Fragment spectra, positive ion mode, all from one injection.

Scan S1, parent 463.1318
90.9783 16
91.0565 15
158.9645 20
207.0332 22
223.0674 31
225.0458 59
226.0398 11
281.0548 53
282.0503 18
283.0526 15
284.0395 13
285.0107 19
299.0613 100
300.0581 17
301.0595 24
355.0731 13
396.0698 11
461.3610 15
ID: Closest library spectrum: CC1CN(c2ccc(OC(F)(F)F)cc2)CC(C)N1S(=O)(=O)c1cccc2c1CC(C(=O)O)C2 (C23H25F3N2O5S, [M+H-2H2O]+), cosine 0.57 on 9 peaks; too weak to name it. RT 6.8 min.

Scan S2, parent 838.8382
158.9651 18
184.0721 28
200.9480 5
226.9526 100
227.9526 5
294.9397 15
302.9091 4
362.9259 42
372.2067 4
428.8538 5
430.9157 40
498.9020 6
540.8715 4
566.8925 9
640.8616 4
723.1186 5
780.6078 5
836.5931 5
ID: Reads as salt cluster ion (C12H12O24Na13+). RT 7.0 min.

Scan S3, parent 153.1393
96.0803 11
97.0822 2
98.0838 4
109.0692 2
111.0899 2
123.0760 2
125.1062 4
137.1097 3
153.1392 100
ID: Ion formula C9H17N2+; adduct and structure open. This scan alone may not settle the call. RT 6.9 min.
Peak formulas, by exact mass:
m/z 153.1392 C9H17N2+ (precursor)
m/z 125.1062 C7H13N2+ (loss of C2H4)
m/z 96.0803 C6H10N+ (loss of C3H7N)

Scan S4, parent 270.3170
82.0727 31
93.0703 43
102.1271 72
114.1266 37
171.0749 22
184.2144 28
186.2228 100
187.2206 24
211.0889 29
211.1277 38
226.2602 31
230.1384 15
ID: No confident match or formula. RT 6.8 min.

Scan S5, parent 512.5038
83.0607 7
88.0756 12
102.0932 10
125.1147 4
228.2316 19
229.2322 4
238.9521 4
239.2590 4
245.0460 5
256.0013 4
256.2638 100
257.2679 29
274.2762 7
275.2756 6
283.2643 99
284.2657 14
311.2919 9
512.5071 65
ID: By mass alone: 88.0756 C4H10NO+, 83.0607 C4H7N2+. RT 6.7 min.

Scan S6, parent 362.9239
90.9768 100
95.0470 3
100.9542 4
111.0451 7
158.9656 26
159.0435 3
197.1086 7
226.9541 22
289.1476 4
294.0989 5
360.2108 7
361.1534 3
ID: Reads as inorganic or metal-containing ion. RT 6.9 min.

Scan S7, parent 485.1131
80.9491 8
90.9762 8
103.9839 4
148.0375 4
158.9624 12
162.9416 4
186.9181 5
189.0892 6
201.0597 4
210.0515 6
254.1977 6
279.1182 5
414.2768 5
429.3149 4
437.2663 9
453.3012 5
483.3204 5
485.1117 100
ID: Best ion formula, uncertain: C23H21F3N2NaO3S+. Another ion of the same compound would help confirm this. RT 6.8 min.

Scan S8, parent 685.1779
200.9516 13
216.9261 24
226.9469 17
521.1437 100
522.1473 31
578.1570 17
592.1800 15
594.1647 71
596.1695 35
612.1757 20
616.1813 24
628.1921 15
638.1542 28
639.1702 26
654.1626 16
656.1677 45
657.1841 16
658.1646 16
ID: Neutral losses: HCN to 658.1646, CO to 657.1841, CH2O2 to 639.1702. RT 6.8 min.

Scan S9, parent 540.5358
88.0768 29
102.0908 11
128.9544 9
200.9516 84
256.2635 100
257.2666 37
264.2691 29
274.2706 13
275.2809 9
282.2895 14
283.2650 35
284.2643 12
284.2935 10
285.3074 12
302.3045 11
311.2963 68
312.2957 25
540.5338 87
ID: Best ion formula, uncertain: C34H70NO3+. This scan alone may not settle the call. RT 6.9 min.

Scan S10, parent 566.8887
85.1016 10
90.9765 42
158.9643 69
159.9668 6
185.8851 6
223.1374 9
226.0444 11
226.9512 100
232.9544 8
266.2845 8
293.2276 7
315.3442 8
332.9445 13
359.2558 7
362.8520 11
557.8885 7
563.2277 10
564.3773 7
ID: Reads as inorganic or metal-containing ion. This scan alone may not settle the call. RT 6.9 min.

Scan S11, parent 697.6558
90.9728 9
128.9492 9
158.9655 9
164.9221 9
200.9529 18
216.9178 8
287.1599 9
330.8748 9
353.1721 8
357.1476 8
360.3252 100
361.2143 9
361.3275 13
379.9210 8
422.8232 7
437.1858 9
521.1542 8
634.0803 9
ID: Ion formula C44H86N2NaO2+; adduct and structure open. This scan alone may not settle the call. RT 6.4 min.
Peak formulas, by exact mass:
m/z 360.3252 C24H42NO+

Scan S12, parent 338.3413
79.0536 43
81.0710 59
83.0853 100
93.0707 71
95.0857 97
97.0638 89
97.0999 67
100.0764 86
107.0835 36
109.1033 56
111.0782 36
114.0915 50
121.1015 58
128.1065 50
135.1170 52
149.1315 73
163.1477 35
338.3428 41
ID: Likely formula C22H43NO ([M+H]+, ion C22H44NO+). Class: Fatty Acyls. RT 6.3 min.
Peak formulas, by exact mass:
m/z 338.3428 C22H44NO+ (precursor)
m/z 163.1477 C12H19+ (loss of C10H25NO)
m/z 149.1315 C11H17+ (loss of C11H27NO)
m/z 135.1170 C10H15+
m/z 128.1065 C7H14NO+
m/z 121.1015 C9H13+
m/z 114.0915 C6H12NO+
m/z 100.0764 C5H10NO+
m/z 97.0638 C6H9O+
m/z 95.0857 C7H11+
m/z 83.0853 C6H11+
m/z 79.0536 C6H7+

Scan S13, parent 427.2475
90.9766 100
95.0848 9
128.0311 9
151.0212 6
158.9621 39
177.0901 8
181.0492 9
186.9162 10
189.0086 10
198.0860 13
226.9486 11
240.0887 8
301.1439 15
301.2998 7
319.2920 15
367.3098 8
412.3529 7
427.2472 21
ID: Best ion formula, uncertain: C24H36NaO5+. This scan alone may not settle the call. Much of the strong signal is not assigned to this ion. RT 6.9 min.

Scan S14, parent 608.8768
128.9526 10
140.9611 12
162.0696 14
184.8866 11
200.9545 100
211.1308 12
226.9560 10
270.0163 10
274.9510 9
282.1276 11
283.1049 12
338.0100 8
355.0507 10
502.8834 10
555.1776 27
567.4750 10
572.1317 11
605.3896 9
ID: Reads as inorganic or metal-containing ion. This scan alone may not settle the call. RT 6.5 min.

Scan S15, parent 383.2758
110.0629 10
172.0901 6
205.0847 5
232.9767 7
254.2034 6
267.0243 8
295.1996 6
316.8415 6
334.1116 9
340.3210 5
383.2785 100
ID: Best ion formula, uncertain: C20H40NaO5+. Another ion of the same compound would help confirm this. RT 6.2 min.

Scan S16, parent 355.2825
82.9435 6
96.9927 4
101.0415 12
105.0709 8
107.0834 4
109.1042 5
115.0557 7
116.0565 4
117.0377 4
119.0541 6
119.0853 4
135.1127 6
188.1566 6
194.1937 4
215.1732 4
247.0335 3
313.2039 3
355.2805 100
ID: By mass alone: 119.0853 C9H11+. RT 6.7 min.

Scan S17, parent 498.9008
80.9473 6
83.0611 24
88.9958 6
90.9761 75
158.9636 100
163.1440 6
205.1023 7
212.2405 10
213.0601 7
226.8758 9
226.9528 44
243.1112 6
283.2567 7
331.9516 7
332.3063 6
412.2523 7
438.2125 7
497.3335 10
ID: Reads as inorganic or metal-containing ion. RT 6.9 min.

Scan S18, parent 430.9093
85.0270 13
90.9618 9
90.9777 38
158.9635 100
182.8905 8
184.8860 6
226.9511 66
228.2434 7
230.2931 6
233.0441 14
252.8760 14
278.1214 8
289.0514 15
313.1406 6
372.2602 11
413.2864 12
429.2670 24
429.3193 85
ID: Reads as inorganic or metal-containing ion. RT 6.7 min.

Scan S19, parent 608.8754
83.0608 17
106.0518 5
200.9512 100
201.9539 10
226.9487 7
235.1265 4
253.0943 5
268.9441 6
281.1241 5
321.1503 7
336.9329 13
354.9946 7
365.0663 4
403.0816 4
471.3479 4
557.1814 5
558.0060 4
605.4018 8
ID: Reads as inorganic or metal-containing ion. This scan alone may not settle the call. RT 6.9 min.

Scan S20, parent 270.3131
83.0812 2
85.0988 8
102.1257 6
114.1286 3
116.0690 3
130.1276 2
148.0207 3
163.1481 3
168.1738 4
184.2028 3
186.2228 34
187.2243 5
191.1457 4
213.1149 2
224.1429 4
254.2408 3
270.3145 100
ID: Not annotated. RT 7.0 min.

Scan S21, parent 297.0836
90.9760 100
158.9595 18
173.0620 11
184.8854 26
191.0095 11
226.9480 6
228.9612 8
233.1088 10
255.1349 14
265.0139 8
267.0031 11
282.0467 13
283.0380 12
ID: Reads as inorganic or metal-containing ion. RT 6.8 min.

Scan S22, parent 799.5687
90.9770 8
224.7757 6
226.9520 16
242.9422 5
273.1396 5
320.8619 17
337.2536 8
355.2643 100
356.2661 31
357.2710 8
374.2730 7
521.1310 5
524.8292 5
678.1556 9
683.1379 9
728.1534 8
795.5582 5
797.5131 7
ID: Best ion formula, uncertain: C48H79O9+. This scan alone may not settle the call. RT 6.9 min.
Structure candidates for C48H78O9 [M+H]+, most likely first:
CC(CCC(=O)OC1CCC2(C)C(C1)CC(O)C1C2CC(O)C2(C)C(C(C)CCC(=O)O)CCC12)C1CCC2C3C(O)CC4CC(O)CCC4(C)C3CC(O)C12C 14%
other 86%
Peak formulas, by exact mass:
m/z 355.2643 C24H35O2+
m/z 337.2536 C24H33O+

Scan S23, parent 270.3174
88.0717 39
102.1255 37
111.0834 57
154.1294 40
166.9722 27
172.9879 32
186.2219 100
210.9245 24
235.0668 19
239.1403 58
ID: Ion formula C18H40N+; adduct and structure open. This scan alone may not settle the call. RT 6.2 min.

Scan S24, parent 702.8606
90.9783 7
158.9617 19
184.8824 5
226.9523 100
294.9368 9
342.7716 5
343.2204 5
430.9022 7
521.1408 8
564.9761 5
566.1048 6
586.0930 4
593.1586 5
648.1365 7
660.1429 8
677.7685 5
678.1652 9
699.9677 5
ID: Reads as salt cluster ion (C7H14O21P2Na9+). This scan alone may not settle the call. RT 6.8 min.

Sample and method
Source given for the study: multiple bacteria species
Acquired on: maXis
Run details: strain: Bacteroides sp. 1_1_6; medium: reinforced clostridial medium with bile salts; material: bacterial culture; extract: methanol; time: 72 h anaerobic incubation; method: polar C18 reverse phase, positive ESI, maXis Q-ToF
Project: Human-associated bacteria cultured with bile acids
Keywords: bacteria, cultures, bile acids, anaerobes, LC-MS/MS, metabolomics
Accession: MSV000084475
